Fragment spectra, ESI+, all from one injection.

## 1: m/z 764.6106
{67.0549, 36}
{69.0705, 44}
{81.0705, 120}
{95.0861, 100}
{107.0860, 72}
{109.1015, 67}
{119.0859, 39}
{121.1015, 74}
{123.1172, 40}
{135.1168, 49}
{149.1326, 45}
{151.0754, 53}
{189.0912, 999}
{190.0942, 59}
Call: By mass alone: 109.1015 C8H13+, 107.0860 C8H11+, 95.0861 C7H11+, 81.0705 C6H9+. Retention time: 8.4 min.

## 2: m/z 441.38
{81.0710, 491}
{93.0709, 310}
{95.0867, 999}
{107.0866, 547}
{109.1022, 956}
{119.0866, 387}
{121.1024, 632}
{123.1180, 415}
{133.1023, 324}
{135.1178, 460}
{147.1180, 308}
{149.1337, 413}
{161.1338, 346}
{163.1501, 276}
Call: No annotation. Retention time: 8.5 min.

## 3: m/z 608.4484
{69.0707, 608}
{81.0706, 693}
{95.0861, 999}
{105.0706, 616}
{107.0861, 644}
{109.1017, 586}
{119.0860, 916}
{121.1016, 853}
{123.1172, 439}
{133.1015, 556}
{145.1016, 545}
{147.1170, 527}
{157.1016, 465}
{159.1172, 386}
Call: By mass alone: 159.1172 C12H15+, 157.1016 C12H13+, 147.1170 C11H15+, 145.1016 C11H13+, 133.1015 C10H13+, 123.1172 C9H15+, 119.0860 C9H11+, 109.1017 C8H13+, 107.0861 C8H11+, 105.0706 C8H9+, 95.0861 C7H11+, 81.0706 C6H9+, 69.0707 C5H9+. Retention time: 8.5 min.

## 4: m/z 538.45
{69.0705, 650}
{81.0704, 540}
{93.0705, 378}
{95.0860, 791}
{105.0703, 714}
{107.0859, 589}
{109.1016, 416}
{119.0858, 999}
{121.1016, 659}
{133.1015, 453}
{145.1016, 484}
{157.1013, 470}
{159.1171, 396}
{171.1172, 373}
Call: By mass alone: 171.1172 C13H15+, 159.1171 C12H15+, 157.1013 C12H13+, 145.1016 C11H13+, 133.1015 C10H13+, 119.0858 C9H11+, 109.1016 C8H13+, 107.0859 C8H11+, 105.0703 C8H9+, 95.0860 C7H11+, 93.0705 C7H9+, 81.0704 C6H9+, 69.0705 C5H9+. Retention time: 8.5 min.

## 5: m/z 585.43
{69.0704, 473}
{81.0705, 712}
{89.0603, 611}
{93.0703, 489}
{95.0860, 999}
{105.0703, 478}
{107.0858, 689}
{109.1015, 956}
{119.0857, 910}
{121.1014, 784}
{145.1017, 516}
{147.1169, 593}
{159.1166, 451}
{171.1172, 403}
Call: By mass alone: 171.1172 C13H15+, 159.1166 C12H15+, 147.1169 C11H15+, 145.1017 C11H13+, 119.0857 C9H11+, 109.1015 C8H13+, 107.0858 C8H11+, 105.0703 C8H9+, 95.0860 C7H11+, 93.0703 C7H9+, 89.0603 C4H9O2+, 81.0705 C6H9+, 69.0704 C5H9+. Often a marker: 89.0603 (polyethylene glycol unit); isomers are possible. Retention time: 8.5 min.

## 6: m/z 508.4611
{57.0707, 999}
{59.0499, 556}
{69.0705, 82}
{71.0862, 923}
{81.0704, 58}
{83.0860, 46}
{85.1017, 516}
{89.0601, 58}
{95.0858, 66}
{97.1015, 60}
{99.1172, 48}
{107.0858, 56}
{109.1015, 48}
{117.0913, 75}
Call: By mass alone: 117.0913 C6H13O2+, 107.0858 C8H11+, 97.1015 C7H13+, 95.0858 C7H11+, 89.0601 C4H9O2+, 85.1017 C6H13+, 81.0704 C6H9+, 71.0862 C5H11+, 69.0705 C5H9+, 59.0499 C3H7O+, 57.0707 C4H9+. Retention time: 8.5 min.

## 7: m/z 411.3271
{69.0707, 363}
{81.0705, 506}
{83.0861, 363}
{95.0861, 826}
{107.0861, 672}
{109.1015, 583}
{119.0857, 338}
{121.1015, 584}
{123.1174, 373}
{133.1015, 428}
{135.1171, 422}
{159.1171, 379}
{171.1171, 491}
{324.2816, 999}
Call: By mass alone: 171.1171 C13H15+, 159.1171 C12H15+, 133.1015 C10H13+, 123.1174 C9H15+, 119.0857 C9H11+, 109.1015 C8H13+, 107.0861 C8H11+, 95.0861 C7H11+, 83.0861 C6H11+, 81.0705 C6H9+, 69.0707 C5H9+. Retention time: 8.6 min.

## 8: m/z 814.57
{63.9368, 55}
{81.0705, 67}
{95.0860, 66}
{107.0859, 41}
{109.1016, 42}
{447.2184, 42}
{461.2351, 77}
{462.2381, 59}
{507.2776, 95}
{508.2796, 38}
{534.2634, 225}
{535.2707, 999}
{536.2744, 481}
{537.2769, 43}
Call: By mass alone: 95.0860 C7H11+, 81.0705 C6H9+. Retention time: 8.6 min.

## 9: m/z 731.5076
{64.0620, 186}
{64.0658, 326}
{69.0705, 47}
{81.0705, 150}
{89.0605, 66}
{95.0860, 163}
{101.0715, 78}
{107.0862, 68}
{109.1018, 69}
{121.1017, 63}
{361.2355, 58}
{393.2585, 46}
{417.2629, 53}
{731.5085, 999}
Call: By mass alone: 109.1018 C8H13+, 107.0862 C8H11+, 101.0715 C4H9N2O+, 95.0860 C7H11+, 89.0605 C4H9O2+, 81.0705 C6H9+, 69.0705 C5H9+. Often a marker: 89.0605 (polyethylene glycol unit); isomers are possible. Retention time: 8.6 min.

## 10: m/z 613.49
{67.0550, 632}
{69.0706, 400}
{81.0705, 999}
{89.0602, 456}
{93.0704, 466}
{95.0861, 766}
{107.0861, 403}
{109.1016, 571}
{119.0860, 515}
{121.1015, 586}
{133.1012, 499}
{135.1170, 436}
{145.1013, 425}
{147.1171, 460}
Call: By mass alone: 147.1171 C11H15+, 145.1013 C11H13+, 133.1012 C10H13+, 119.0860 C9H11+, 109.1016 C8H13+, 107.0861 C8H11+, 95.0861 C7H11+, 93.0704 C7H9+, 89.0602 C4H9O2+, 81.0705 C6H9+, 69.0706 C5H9+, 67.0550 C5H7+. Often a marker: 89.0602 (polyethylene glycol unit); isomers are possible. Retention time: 8.6 min.

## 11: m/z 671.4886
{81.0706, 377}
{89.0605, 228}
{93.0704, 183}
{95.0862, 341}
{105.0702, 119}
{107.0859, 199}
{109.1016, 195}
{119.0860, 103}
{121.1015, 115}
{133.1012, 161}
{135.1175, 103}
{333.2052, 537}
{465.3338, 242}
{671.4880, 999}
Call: By mass alone: 133.1012 C10H13+, 119.0860 C9H11+, 109.1016 C8H13+, 107.0859 C8H11+, 105.0702 C8H9+, 95.0862 C7H11+, 93.0704 C7H9+, 89.0605 C4H9O2+, 81.0706 C6H9+. Often a marker: 89.0605 (polyethylene glycol unit); isomers are possible. Retention time: 8.7 min.

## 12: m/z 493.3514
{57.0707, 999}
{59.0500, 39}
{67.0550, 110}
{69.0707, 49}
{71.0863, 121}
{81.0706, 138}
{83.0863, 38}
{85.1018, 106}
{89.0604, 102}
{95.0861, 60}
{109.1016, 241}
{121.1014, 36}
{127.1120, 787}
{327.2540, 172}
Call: By mass alone: 127.1120 C8H15O+, 109.1016 C8H13+, 95.0861 C7H11+, 89.0604 C4H9O2+, 85.1018 C6H13+, 81.0706 C6H9+, 71.0863 C5H11+, 67.0550 C5H7+. Retention time: 8.7 min.

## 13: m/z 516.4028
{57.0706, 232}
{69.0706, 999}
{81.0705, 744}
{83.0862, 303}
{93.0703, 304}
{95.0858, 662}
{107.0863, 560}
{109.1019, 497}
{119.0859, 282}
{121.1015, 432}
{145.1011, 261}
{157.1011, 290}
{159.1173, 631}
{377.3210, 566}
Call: By mass alone: 159.1173 C12H15+, 157.1011 C12H13+, 145.1011 C11H13+, 119.0859 C9H11+, 109.1019 C8H13+, 107.0863 C8H11+, 95.0858 C7H11+, 93.0703 C7H9+, 83.0862 C6H11+, 81.0705 C6H9+, 69.0706 C5H9+, 57.0706 C4H9+. Retention time: 8.7 min.

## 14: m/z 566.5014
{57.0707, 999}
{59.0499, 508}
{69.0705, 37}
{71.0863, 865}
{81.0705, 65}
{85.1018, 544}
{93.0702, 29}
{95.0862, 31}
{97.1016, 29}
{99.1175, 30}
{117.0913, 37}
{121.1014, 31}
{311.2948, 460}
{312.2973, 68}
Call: By mass alone: 85.1018 C6H13+, 81.0705 C6H9+, 71.0863 C5H11+, 59.0499 C3H7O+. Retention time: 8.7 min.

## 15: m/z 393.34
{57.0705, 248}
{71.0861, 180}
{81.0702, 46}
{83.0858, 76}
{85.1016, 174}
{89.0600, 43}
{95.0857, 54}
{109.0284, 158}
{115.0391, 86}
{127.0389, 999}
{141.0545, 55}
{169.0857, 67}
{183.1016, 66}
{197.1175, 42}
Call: By mass alone: 115.0391 C5H7O3+, 109.0284 C6H5O2+, 95.0857 C7H11+, 85.1016 C6H13+, 83.0858 C6H11+, 71.0861 C5H11+, 57.0705 C4H9+. Retention time: 8.7 min.

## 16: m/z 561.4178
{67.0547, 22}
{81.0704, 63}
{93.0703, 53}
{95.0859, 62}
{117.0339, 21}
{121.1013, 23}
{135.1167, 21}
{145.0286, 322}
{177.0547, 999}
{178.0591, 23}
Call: By mass alone: 95.0859 C7H11+, 93.0703 C7H9+, 81.0704 C6H9+. Retention time: 8.7 min.

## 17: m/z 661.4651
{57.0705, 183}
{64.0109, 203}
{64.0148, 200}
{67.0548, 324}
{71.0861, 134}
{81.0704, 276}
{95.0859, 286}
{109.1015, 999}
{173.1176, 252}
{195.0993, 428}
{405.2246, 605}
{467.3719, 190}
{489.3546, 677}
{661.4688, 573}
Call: By mass alone: 173.1176 C9H17O3+, 109.1015 C8H13+, 95.0859 C7H11+, 81.0704 C6H9+, 71.0861 C5H11+, 67.0548 C5H7+, 57.0705 C4H9+. Retention time: 8.8 min.

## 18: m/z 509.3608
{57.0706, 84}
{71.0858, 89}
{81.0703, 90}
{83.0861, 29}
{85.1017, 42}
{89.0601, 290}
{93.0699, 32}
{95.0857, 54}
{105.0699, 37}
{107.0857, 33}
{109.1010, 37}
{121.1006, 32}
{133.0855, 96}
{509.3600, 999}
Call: By mass alone: 109.1010 C8H13+, 107.0857 C8H11+, 105.0699 C8H9+, 95.0857 C7H11+, 93.0699 C7H9+, 89.0601 C4H9O2+, 85.1017 C6H13+, 83.0861 C6H11+, 81.0703 C6H9+, 71.0858 C5H11+, 57.0706 C4H9+. Often a marker: 89.0601 (polyethylene glycol unit); isomers are possible. Retention time: 8.8 min.

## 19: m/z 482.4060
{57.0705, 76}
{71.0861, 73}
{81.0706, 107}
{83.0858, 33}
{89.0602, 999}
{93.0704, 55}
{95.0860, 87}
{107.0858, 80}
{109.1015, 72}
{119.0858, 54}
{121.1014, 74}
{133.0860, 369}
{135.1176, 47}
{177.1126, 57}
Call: By mass alone: 133.0860 C6H13O3+, 119.0858 C9H11+, 109.1015 C8H13+, 107.0858 C8H11+, 95.0860 C7H11+, 93.0704 C7H9+, 89.0602 C4H9O2+, 81.0706 C6H9+, 71.0861 C5H11+, 57.0705 C4H9+. Often a marker: 133.0860 (polyethylene glycol unit), 89.0602 (polyethylene glycol unit); isomers are possible. Retention time: 8.8 min.

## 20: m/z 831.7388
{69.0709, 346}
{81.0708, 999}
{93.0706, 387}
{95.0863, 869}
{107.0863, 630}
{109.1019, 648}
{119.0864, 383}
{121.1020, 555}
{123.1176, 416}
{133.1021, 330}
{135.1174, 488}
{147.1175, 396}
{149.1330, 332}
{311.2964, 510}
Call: By mass alone: 149.1330 C11H17+, 147.1175 C11H15+, 133.1021 C10H13+, 123.1176 C9H15+, 119.0864 C9H11+, 109.1019 C8H13+, 107.0863 C8H11+, 95.0863 C7H11+, 93.0706 C7H9+. Retention time: 8.8 min.

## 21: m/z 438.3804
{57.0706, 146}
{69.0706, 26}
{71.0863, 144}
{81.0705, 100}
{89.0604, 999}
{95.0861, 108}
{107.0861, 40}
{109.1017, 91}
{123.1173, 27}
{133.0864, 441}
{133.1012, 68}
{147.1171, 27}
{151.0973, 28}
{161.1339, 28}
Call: By mass alone: 133.1012 C10H13+, 133.0864 C6H13O3+, 109.1017 C8H13+, 95.0861 C7H11+, 89.0604 C4H9O2+, 81.0705 C6H9+, 71.0863 C5H11+, 57.0706 C4H9+. Often a marker: 133.0864 (polyethylene glycol unit), 89.0604 (polyethylene glycol unit); isomers are possible. Retention time: 8.8 min.

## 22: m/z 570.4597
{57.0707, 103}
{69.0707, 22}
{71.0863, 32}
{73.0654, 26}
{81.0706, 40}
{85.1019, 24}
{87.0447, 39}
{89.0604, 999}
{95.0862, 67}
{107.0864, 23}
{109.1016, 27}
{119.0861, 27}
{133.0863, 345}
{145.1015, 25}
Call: By mass alone: 133.0863 C6H13O3+, 95.0862 C7H11+, 89.0604 C4H9O2+. Often a marker: 133.0863 (polyethylene glycol unit), 89.0604 (polyethylene glycol unit); isomers are possible. Retention time: 8.8 min.

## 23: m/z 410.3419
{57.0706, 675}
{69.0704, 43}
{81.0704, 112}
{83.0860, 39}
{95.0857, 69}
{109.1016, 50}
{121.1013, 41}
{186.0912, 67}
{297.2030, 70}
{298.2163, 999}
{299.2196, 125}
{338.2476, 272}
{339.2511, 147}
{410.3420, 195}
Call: By mass alone: 109.1016 C8H13+, 95.0857 C7H11+, 81.0704 C6H9+, 57.0706 C4H9+. Retention time: 8.8 min.

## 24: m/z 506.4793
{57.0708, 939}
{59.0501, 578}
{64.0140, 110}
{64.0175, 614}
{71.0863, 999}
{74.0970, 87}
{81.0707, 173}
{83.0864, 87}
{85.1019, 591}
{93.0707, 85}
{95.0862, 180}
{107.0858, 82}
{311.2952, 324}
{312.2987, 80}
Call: By mass alone: 107.0858 C8H11+, 95.0862 C7H11+, 93.0707 C7H9+, 85.1019 C6H13+, 83.0864 C6H11+, 81.0707 C6H9+, 74.0970 C4H12N+, 71.0863 C5H11+. Retention time: 8.9 min.

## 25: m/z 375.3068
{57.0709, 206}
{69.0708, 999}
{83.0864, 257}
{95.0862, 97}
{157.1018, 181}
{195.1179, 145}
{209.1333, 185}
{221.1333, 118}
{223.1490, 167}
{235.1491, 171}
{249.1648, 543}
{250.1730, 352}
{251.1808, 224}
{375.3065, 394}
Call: By mass alone: 157.1018 C12H13+, 95.0862 C7H11+. Retention time: 8.9 min.

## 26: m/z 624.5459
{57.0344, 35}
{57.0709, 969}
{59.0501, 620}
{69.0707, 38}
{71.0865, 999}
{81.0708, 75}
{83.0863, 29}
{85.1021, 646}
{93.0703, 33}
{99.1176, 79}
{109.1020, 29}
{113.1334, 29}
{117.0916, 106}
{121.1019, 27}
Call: By mass alone: 117.0916 C6H13O2+, 99.1176 C7H15+, 85.1021 C6H13+. Retention time: 8.9 min.

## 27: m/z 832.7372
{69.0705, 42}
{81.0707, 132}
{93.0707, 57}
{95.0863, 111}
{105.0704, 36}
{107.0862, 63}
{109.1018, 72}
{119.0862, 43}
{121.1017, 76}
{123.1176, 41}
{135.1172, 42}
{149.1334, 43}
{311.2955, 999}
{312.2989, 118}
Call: By mass alone: 109.1018 C8H13+, 107.0862 C8H11+, 95.0863 C7H11+, 93.0707 C7H9+, 81.0707 C6H9+. Retention time: 8.9 min.

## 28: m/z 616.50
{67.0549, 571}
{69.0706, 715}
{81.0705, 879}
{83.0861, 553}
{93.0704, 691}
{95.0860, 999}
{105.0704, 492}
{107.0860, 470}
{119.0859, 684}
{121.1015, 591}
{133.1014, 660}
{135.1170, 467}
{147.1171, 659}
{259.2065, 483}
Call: Ion formula probably C39H67O5+. Likely class: Glycerolipids. What was isolated is the M+1 isotope of that ion. (p = 0.86). Retention time: 8.9 min.

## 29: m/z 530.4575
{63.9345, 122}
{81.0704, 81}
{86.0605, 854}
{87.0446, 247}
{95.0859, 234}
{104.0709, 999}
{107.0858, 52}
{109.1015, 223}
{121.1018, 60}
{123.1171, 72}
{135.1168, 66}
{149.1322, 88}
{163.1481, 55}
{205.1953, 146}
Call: By mass alone: 163.1481 C12H19+, 149.1322 C11H17+, 123.1171 C9H15+, 109.1015 C8H13+, 107.0858 C8H11+, 104.0709 C4H10NO2+, 95.0859 C7H11+, 87.0446 C4H7O2+, 86.0605 C4H8NO+, 81.0704 C6H9+. Retention time: 8.9 min.

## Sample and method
Organism: Euphorbiaceae
Acquired on: Q-Exactive Plus
Study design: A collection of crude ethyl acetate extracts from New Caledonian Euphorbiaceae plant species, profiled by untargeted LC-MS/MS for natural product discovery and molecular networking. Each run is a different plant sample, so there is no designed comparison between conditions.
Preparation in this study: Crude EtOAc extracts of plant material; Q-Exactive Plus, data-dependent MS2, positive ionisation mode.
Material: plant crude extract
Method: Q-Exactive Plus, ddMS2, positive mode
Setting: New Caledonia
Extract: ethyl acetate
Data set: New Caledonian Euphorbiaceae part1
Accession: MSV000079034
